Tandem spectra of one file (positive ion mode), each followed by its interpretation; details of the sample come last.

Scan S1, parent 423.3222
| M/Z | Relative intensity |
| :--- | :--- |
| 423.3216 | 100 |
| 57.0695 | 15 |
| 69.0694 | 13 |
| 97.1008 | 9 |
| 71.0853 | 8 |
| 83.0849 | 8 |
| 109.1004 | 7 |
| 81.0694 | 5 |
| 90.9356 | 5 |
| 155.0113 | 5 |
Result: Tentatively 7-alpha-hydroxy-4-cholesten-3-one, CC(C)CCCC(C)C1CCC2C3C(O)CC4=CC(=O)CCC4(C)C3CCC12C or a related isomer (C27H44O2, [M+Na]+). Class: Steroids and steroid derivatives. This ion alone may not settle the call. RT 885 s.
Peak assignments: 423.3216 = precursor | 109.1004 = C8H13+ | 97.1008 = C7H13+ | 83.0849 = C6H11+ | 81.0694 = C6H9+ | 71.0853 = C5H11+ | 69.0694 = C5H9+ | 57.0695 = C4H9+

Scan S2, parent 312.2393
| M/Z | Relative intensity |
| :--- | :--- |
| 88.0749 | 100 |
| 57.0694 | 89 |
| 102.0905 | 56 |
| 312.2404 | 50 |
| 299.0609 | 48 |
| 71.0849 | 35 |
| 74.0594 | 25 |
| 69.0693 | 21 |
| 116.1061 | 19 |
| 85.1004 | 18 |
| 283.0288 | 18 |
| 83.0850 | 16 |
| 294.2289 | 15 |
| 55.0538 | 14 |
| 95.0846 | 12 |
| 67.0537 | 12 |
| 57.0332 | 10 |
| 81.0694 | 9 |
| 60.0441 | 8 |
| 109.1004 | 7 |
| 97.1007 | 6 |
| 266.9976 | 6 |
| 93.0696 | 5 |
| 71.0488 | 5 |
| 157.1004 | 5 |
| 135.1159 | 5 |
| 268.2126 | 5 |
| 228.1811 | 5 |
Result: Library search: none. Formula: undetermined. Neutral losses: H2O to 294.2289. By mass alone: 135.1159 C10H15+, 109.1004 C8H13+, 102.0905 C5H12NO+, 97.1007 C7H13+, 95.0846 C7H11+, 93.0696 C7H9+, 88.0749 C4H10NO+, 85.1004 C6H13+, 83.0850 C6H11+, 81.0694 C6H9+, 74.0594 C3H8NO+, 71.0849 C5H11+, 71.0488 C4H7O+, 69.0693 C5H9+, 67.0537 C5H7+, 60.0441 C2H6NO+, 57.0694 C4H9+, 57.0332 C3H5O+, 55.0538 C4H7+. RT 887 s.

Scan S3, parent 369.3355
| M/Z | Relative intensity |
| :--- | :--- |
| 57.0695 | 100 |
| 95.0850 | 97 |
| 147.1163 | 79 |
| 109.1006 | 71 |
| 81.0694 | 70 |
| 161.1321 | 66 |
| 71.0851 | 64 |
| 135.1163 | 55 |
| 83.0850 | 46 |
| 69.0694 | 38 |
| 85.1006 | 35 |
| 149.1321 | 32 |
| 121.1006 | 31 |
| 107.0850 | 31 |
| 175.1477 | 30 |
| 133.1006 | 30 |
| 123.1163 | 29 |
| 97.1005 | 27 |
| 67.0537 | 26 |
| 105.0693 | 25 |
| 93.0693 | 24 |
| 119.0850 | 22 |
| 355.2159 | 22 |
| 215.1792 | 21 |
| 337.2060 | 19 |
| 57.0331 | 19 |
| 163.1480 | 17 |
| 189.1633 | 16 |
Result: Best ion formula, uncertain: C23H45O3+. RT 888 s.
Peak assignments: 189.1633 = C14H21+ | 175.1477 = C13H19+ | 163.1480 = C12H19+ | 161.1321 = C12H17+ | 149.1321 = C11H17+ | 147.1163 = C11H15+ | 135.1163 = C10H15+ | 133.1006 = C10H13+ | 123.1163 = C9H15+ | 121.1006 = C9H13+ | 119.0850 = C9H11+ | 109.1006 = C8H13+ | 107.0850 = C8H11+ | 105.0693 = C8H9+ | 97.1005 = C7H13+ | 95.0850 = C7H11+ | 93.0693 = C7H9+ | 85.1006 = C6H13+ | 83.0850 = C6H11+ | 81.0694 = C6H9+ | 71.0851 = C5H11+ | 69.0694 = C5H9+ | 67.0537 = C5H7+ | 57.0695 = C4H9+ | 57.0331 = C3H5O+

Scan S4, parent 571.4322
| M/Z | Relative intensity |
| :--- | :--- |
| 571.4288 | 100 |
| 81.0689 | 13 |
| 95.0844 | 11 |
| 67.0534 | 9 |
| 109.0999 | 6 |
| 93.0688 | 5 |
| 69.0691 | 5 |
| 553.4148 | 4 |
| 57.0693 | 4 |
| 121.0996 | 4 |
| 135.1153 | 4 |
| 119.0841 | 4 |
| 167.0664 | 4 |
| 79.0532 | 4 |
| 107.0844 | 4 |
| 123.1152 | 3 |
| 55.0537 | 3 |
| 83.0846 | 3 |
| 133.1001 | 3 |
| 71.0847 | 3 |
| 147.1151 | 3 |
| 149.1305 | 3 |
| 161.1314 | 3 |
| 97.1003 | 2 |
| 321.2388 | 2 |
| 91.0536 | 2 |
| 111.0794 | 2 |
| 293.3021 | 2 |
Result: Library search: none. Formula: undetermined. By mass alone: 161.1314 C12H17+, 133.1001 C10H13+, 111.0794 C7H11O+, 107.0844 C8H11+, 97.1003 C7H13+, 95.0844 C7H11+, 93.0688 C7H9+, 91.0536 C7H7+, 83.0846 C6H11+, 81.0689 C6H9+, 71.0847 C5H11+, 69.0691 C5H9+, 67.0534 C5H7+, 57.0693 C4H9+, 55.0537 C4H7+. RT 889 s.

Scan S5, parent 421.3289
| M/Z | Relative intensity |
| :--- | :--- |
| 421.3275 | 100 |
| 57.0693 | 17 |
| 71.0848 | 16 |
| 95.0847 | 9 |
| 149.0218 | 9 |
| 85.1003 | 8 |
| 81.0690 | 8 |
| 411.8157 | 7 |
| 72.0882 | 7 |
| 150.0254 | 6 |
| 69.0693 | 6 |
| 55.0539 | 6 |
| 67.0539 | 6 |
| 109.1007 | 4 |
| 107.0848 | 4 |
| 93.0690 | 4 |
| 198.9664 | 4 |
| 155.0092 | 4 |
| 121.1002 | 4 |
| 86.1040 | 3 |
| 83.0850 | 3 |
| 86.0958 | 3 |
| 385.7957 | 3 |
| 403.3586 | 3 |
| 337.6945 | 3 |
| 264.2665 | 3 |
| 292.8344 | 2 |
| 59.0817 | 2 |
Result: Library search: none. Formula: undetermined. By mass alone: 121.1002 C9H13+, 109.1007 C8H13+, 107.0848 C8H11+, 95.0847 C7H11+, 93.0690 C7H9+, 86.0958 C5H12N+, 85.1003 C6H13+, 83.0850 C6H11+, 81.0690 C6H9+, 71.0848 C5H11+, 69.0693 C5H9+, 67.0539 C5H7+, 57.0693 C4H9+, 55.0539 C4H7+. Often a marker: 86.0958 (leucine or isoleucine immonium); isomers are possible. RT 890 s.

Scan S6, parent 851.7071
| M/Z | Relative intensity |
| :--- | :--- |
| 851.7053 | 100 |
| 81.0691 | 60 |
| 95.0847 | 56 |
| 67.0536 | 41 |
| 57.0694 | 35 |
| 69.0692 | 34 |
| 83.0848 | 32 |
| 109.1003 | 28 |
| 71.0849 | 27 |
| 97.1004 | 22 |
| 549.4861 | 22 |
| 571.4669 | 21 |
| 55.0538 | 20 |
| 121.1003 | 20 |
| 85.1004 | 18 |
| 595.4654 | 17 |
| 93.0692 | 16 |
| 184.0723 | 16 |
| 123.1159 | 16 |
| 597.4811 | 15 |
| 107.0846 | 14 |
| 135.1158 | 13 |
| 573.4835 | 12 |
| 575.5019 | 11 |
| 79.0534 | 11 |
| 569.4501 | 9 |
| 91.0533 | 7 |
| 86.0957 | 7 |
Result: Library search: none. Formula: undetermined. By mass alone: 135.1158 C10H15+, 123.1159 C9H15+, 121.1003 C9H13+, 109.1003 C8H13+, 107.0846 C8H11+, 97.1004 C7H13+, 95.0847 C7H11+, 93.0692 C7H9+, 91.0533 C7H7+, 86.0957 C5H12N+, 85.1004 C6H13+, 83.0848 C6H11+, 81.0691 C6H9+, 79.0534 C6H7+, 71.0849 C5H11+, 69.0692 C5H9+, 67.0536 C5H7+, 57.0694 C4H9+, 55.0538 C4H7+. RT 891 s.

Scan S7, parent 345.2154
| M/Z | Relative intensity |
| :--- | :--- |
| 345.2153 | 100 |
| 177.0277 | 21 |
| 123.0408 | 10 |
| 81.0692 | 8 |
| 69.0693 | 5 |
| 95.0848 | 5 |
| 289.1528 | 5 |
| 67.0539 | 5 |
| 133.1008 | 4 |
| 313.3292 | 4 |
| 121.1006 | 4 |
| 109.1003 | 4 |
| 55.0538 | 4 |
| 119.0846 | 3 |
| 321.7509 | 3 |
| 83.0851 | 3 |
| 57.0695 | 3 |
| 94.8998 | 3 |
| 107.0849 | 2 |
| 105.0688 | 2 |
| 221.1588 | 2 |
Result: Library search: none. Tentative formulas, best first: C16H35NaO4P+, score 0.12. Neutral losses: C4H8 to 289.1528. By mass alone: 133.1008 C10H13+, 121.1006 C9H13+, 119.0846 C9H11+, 109.1003 C8H13+, 107.0849 C8H11+, 105.0688 C8H9+, 95.0848 C7H11+, 83.0851 C6H11+, 81.0692 C6H9+, 69.0693 C5H9+, 67.0539 C5H7+, 57.0695 C4H9+, 55.0538 C4H7+. RT 891 s.

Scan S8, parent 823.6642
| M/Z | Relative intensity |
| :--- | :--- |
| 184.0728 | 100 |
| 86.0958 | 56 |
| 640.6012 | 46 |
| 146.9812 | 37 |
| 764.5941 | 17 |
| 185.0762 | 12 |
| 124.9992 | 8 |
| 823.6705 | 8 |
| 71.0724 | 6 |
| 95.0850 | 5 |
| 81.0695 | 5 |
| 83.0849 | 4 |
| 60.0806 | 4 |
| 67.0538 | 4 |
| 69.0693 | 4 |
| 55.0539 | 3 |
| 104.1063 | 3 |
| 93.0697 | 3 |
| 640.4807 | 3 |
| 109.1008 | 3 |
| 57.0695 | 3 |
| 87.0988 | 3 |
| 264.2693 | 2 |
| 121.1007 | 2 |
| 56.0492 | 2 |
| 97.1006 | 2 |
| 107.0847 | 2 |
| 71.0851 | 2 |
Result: Best ion formula, uncertain: C46H93N2NaO6P+. RT 891 s.
Peak assignments: 823.6705 = precursor | 146.9812 = C2H5NaO4P+ | 95.0850 = C7H11+ | 86.0958 = C5H12N+ | 83.0849 = C6H11+ | 81.0695 = C6H9+

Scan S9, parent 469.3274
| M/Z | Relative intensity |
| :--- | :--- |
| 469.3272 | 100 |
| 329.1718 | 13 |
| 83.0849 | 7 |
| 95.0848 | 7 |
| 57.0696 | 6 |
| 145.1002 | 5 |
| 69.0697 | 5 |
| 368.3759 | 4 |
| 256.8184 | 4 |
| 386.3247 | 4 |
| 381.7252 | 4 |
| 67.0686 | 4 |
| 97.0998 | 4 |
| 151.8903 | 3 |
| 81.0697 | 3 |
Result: Best ion formula, uncertain: C28H46NaO4+. RT 892 s.
Peak assignments: 469.3272 = precursor | 145.1002 = C11H13+ | 97.0998 = C7H13+ | 95.0848 = C7H11+ | 83.0849 = C6H11+ | 81.0697 = C6H9+ | 69.0697 = C5H9+ | 57.0696 = C4H9+

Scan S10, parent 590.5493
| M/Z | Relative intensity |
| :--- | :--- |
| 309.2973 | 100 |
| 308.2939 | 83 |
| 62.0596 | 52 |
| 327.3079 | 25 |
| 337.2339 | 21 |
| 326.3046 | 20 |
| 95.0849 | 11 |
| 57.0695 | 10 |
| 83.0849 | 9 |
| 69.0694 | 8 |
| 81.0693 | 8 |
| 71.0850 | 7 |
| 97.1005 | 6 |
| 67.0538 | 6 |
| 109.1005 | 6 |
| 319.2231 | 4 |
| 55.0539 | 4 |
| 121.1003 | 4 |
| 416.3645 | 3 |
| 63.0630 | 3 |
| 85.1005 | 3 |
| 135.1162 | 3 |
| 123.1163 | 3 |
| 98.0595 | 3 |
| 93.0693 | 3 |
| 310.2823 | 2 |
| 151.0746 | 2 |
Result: C38H72NO3+; most likely C38H71NO3 as [M+H]+. No structure assigned. RT 893 s.

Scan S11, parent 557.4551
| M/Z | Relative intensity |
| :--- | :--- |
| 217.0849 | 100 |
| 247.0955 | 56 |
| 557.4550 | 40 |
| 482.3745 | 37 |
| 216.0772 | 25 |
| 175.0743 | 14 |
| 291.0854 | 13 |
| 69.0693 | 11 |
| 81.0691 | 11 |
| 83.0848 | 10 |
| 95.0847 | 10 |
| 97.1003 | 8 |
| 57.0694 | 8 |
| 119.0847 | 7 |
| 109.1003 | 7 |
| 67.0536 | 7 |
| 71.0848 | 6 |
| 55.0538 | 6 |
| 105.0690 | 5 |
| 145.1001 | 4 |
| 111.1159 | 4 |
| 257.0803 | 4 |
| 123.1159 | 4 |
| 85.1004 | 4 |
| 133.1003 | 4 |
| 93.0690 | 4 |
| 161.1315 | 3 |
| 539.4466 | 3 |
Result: Best ion formula, uncertain: C36H61O4+. RT 893 s.
Peak assignments: 557.4550 = precursor | 247.0955 = C14H15O4+ | 217.0849 = C13H13O3+ | 216.0772 = C13H12O3+• | 175.0743 = C11H11O2+ | 145.1001 = C11H13+ | 119.0847 = C9H11+ | 111.1159 = C8H15+ | 109.1003 = C8H13+ | 105.0690 = C8H9+ | 97.1003 = C7H13+ | 95.0847 = C7H11+ | 83.0848 = C6H11+ | 81.0691 = C6H9+ | 71.0848 = C5H11+ | 69.0693 = C5H9+ | 67.0536 = C5H7+ | 57.0694 = C4H9+ | 55.0538 = C4H7+

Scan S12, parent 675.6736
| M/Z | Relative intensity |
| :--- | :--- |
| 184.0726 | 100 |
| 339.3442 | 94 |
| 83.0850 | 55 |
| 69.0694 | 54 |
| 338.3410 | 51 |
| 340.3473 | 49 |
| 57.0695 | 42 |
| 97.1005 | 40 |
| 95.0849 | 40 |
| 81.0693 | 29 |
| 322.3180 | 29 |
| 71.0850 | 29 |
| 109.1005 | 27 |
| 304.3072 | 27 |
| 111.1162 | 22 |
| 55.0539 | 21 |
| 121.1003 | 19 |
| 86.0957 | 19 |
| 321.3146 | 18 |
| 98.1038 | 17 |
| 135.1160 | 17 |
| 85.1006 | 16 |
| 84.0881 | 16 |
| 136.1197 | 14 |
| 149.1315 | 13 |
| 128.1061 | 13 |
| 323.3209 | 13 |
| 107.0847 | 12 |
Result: The ion at 338.3410 would be the monomer if this is a proton-bound dimer. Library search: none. Formula: undetermined. By mass alone: 149.1315 C11H17+, 135.1160 C10H15+, 128.1061 C7H14NO+, 121.1003 C9H13+, 111.1162 C8H15+, 109.1005 C8H13+, 107.0847 C8H11+, 97.1005 C7H13+, 95.0849 C7H11+, 86.0957 C5H12N+, 85.1006 C6H13+, 83.0850 C6H11+, 81.0693 C6H9+, 71.0850 C5H11+, 69.0694 C5H9+, 57.0695 C4H9+, 55.0539 C4H7+. RT 897 s.

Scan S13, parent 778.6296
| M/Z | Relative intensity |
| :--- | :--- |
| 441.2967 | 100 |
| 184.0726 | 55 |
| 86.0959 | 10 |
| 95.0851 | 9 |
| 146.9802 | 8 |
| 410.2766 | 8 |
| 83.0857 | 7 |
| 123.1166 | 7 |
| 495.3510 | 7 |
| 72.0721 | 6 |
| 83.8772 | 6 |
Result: Best ion formula, uncertain: C43H89NO8P+. RT 897 s.

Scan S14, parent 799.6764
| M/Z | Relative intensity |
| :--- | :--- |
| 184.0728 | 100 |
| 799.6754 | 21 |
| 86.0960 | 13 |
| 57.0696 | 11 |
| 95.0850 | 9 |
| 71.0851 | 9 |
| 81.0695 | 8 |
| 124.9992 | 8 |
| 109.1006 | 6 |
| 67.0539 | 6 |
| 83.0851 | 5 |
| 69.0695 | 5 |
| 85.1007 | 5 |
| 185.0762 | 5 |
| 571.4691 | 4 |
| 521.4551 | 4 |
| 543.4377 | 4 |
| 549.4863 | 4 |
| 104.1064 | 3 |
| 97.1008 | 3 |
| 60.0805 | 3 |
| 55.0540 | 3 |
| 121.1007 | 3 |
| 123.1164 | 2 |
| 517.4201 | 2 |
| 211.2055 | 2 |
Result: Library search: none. Formula: undetermined. By mass alone: 109.1006 C8H13+, 95.0850 C7H11+, 86.0960 C5H12N+, 83.0851 C6H11+, 81.0695 C6H9+, 71.0851 C5H11+, 69.0695 C5H9+, 67.0539 C5H7+, 57.0696 C4H9+. RT 898 s.

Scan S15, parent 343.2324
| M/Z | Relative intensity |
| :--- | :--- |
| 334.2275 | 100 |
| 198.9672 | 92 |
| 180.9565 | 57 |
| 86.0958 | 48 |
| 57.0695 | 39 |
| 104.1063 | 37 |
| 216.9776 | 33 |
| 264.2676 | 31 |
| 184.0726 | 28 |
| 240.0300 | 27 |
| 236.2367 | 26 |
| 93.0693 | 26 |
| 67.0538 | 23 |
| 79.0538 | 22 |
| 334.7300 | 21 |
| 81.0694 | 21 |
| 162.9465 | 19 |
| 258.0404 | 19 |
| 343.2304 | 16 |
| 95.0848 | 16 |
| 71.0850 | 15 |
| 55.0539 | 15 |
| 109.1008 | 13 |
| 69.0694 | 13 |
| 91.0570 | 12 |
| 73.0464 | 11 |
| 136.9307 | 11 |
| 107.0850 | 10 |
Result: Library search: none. Formula: undetermined. By mass alone: 109.1008 C8H13+, 107.0850 C8H11+, 104.1063 C5H14NO+, 95.0848 C7H11+, 93.0693 C7H9+, 86.0958 C5H12N+, 81.0694 C6H9+, 79.0538 C6H7+, 71.0850 C5H11+, 69.0694 C5H9+, 67.0538 C5H7+, 57.0695 C4H9+, 55.0539 C4H7+. Often a marker: 104.1063 (choline); isomers are possible. RT 899 s.

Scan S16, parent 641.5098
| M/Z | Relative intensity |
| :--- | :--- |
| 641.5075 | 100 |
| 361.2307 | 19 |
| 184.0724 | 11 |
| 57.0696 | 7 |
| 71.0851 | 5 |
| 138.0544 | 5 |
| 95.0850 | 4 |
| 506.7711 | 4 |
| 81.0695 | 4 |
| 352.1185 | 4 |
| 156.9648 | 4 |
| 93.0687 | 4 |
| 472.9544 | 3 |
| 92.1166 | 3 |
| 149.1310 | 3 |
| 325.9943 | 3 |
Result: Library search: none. Formula: undetermined. By mass alone: 149.1310 C11H17+, 138.0544 C7H8NO2+, 95.0850 C7H11+, 81.0695 C6H9+, 71.0851 C5H11+, 57.0696 C4H9+. RT 901 s.

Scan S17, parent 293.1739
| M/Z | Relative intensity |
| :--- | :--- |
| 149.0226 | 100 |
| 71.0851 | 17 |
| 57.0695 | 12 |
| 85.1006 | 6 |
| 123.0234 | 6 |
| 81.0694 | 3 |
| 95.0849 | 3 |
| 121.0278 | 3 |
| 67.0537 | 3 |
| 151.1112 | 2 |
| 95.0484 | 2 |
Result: Tentatively 2-nonoxycarbonylbenzoic acid, CCCCCCCCCOC(=O)c1ccccc1C(=O)O or a related isomer (C17H24O4, [M+H]+). Class: Benzene and substituted derivatives. RT 903 s.
Structure candidates for C17H24O4 [M+H]+, most likely first: monoisononyl phthalate, CC(C)CCCCCCOC(=O)c1ccccc1C(=O)O: 0.18 | 2-nonoxycarbonylbenzoic acid, CCCCCCCCCOC(=O)c1ccccc1C(=O)O: 0.17 | something else: 0.65
Peak assignments: 149.0226 = C8H5O3+ | 85.1006 = C6H13+ | 71.0851 = C5H11+ | 57.0695 = C4H9+

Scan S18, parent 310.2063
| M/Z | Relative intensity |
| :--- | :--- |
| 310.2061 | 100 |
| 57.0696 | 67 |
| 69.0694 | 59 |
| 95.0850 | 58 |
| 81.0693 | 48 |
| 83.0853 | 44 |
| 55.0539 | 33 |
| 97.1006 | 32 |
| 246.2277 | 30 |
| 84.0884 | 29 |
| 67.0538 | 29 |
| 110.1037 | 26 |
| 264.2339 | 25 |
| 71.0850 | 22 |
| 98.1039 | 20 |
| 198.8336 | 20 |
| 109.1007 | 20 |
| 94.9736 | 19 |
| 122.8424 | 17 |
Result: C16H30NaO4+; most likely C16H30O4 as [M+Na]+. No structure assigned. What was isolated is the M+1 isotope of that ion. RT 905 s.

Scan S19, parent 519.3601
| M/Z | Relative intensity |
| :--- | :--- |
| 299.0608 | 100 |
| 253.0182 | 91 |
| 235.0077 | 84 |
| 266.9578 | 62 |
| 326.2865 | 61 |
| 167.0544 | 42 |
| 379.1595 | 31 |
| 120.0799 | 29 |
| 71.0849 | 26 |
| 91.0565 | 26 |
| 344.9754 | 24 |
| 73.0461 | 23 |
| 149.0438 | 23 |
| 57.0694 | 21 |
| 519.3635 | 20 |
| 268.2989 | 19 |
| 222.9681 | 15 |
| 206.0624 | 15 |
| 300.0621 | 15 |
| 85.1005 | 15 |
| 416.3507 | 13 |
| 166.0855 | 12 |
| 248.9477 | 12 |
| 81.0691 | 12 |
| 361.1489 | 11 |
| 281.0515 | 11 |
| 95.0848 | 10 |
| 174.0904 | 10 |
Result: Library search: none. Formula: undetermined. By mass alone: 166.0855 C9H12NO2+, 149.0438 C5H9O5+, 120.0799 C8H10N+, 95.0848 C7H11+, 85.1005 C6H13+, 81.0691 C6H9+, 71.0849 C5H11+, 57.0694 C4H9+. Often a marker: 120.0799 (phenylalanine immonium); isomers are possible. RT 906 s.

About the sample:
Organism: Homo sapiens
Mass spectrometer: Orbitrap Fusion Lumos
Preparation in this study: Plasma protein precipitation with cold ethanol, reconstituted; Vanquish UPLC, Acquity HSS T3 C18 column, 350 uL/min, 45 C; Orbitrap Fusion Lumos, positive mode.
This injection: method: C18 HSS T3, positive mode; material: plasma (NIST SRM 1950); extract: cold ethanol protein precipitation
Dataset: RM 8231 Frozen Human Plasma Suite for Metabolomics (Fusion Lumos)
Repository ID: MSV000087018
